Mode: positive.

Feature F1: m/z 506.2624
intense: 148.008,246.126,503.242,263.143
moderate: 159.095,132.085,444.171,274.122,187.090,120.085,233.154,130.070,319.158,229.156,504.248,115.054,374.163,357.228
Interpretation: Tentative composition C24H36N5O7+. RT 3.8 min.

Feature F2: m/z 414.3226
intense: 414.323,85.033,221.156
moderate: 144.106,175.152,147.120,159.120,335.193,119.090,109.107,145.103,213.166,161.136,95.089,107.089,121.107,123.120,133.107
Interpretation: Formula: undetermined. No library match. RT 5.2 min.

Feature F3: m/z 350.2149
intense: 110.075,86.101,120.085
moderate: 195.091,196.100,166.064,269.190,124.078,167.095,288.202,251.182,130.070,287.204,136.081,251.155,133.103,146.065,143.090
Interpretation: Tentative composition C20H32NO2S+. A better scan would help confirm this. RT 3.8 min.
Peak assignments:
  269.190 = C19H25O+ (loss of CH7NOS)
  146.065 = C6H12NOS+
  143.090 = C8H15S+
  136.081 = C5H14NOS+
  133.103 = C10H13+
  130.070 = C6H12NS+
  120.085 = C5H14NS+

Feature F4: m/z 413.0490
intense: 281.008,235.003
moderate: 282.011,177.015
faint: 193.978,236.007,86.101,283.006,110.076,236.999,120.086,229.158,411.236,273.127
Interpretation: Tentatively O=C(O)C1CSC(c2nc3ccc(OC4OCC(O)C(O)C4O)cc3s2)=N1 or a related isomer (C16H16N2O7S2, [M+H]+). RT 3.6 min.
Peak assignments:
  281.008 = C11H9N2O3S2+
  193.978 = C4H4NO6S+
Candidates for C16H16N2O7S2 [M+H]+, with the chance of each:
  0.54 O=C(O)C1CSC(c2nc3ccc(OC4OCC(O)C(O)C4O)cc3s2)=N1
  0.46 other

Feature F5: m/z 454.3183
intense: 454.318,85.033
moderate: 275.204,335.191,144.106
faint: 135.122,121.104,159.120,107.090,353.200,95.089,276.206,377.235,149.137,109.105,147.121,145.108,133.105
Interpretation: Tentative composition C25H44NO6+. A better scan would help confirm this. RT 5.4 min.

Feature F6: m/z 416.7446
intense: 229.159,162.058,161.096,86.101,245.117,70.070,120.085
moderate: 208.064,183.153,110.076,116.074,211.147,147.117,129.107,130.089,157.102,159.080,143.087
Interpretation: Formula: undetermined. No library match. RT 2.8 min.

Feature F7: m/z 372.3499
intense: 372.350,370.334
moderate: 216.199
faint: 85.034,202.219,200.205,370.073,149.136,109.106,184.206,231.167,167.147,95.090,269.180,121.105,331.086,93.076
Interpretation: Tentative formulas, best first: C22H46NO3+ 0.57. Top candidate: [M+H]+ of C22H45NO3. If C22H46NO3+: assigned ions: 216.199 C12H26NO2+, 202.219 C12H28NO+, 184.206 C12H26N+. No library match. RT 4.4 min.

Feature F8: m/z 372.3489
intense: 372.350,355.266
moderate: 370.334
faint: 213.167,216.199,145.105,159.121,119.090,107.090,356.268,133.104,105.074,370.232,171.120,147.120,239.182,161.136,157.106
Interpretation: Ion C22H46NO3+, likely [M]+ of C22H46NO3; structure open. RT 4.7 min.

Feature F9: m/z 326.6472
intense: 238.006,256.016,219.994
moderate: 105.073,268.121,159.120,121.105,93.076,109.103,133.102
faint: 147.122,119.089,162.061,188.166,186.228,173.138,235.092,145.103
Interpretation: Formula: undetermined. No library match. RT 5.6 min.

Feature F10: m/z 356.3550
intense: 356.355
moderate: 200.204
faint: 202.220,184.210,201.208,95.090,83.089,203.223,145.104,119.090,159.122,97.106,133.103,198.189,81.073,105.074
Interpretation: Tentative composition C22H46NO2+. A better scan would help confirm this. RT 4.8 min.

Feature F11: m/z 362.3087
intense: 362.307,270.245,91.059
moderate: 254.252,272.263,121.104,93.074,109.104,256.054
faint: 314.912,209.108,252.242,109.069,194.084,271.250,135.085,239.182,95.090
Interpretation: Tentative composition C23H40NO2+. RT 4.5 min.

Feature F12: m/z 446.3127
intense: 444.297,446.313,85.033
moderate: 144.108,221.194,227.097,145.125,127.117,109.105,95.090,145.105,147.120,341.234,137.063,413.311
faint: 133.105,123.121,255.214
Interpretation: Tentative composition C23H44NO7+. RT 4.9 min.

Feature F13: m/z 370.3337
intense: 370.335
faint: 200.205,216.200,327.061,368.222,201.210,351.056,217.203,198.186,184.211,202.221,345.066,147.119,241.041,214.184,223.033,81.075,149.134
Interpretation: Composition C22H44NO3+; not identified further. A better scan would help confirm this. RT 4.4 min.

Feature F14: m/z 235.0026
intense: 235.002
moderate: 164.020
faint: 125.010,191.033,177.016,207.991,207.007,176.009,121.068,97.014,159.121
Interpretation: Losses from the precursor: HCN to 207.991, CO to 207.007. Formula: undetermined. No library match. RT 4.6 min.

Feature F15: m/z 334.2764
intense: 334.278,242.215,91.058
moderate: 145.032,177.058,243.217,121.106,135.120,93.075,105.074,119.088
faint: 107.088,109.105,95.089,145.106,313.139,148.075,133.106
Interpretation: Composition C21H36NO2+; not identified further. A better scan would help confirm this. RT 4.9 min.

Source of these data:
Source: Mus musculus
Acquired on: impact
Study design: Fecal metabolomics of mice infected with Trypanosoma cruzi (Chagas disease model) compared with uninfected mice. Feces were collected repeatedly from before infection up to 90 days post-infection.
Sample: method: LC-MS C18 positive ESI, maXis Impact; infection phase: post; time: day 14 post-infection; latitude and longitude as deposited: 32.84 N, 117.26 W; material: feces; extract: 50% methanol; health: healthy; treatment: uninfected control
